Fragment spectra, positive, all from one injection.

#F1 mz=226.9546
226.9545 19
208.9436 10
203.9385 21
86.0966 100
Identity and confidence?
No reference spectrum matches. No confident formula. Precursor loses H2O to 208.9436. Retention time: 1.1 min.

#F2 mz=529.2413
529.2394 5 precursor
401.2140 11
251.1503 40
223.1559 46 C11H19N4O+
185.0927 11 C8H13N2O3+
178.1341 20 C10H16N3+
175.1190 7 C6H15N4O2+
129.1021 13 C6H13N2O+
120.0808 12 C8H10N+
110.0715 100 C5H8N3+
86.0968 15 C5H12N+
84.0812 15 C5H10N+
70.0654 29 C4H8N+
Which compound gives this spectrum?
Tentative composition C25H33N6O7+. This ion alone may not settle the call. Estimated probability 0.61. Retention time: 0.5 min.

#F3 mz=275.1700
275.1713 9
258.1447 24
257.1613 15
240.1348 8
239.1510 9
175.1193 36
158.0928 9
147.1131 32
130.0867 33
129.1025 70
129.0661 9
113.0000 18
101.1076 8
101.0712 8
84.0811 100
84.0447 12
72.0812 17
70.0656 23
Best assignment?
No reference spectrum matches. No confident formula. Precursor loses NH3 to 258.1447. Fragments with one fitting formula: 158.0928 C6H12N3O2+, 147.1131 C6H15N2O2+, 130.0867 C6H12NO2+, 129.1025 C6H13N2O+, 129.0661 C5H9N2O2+, 101.1076 C5H13N2+, 101.0712 C4H9N2O+, 84.0811 C5H10N+, 84.0447 C4H6NO+, 72.0812 C4H10N+, 70.0656 C4H8N+. Commonly read as 84.0811 (lysine or pipecolate immonium), 70.0656 (proline immonium), though other structures fit. Retention time: 0.2 min.

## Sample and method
Organism or sample type: Mus musculus
Mass spectrometer: Q Exactive
Method: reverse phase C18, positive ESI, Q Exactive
Extract: methanol-water (1:1)
Material: colon
Title: ABX 3D Mouse Plates 1-16
